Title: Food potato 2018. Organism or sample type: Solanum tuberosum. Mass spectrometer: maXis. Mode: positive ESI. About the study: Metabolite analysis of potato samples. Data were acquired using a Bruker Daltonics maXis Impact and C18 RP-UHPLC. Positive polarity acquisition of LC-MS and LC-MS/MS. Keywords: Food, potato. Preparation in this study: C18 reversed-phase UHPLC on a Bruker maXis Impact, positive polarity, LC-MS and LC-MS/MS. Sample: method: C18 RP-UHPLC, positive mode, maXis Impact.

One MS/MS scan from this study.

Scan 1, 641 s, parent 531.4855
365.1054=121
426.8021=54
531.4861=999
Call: Composition C32H64N2NaO2+; not identified further. Another ion of the same compound would help confirm this.
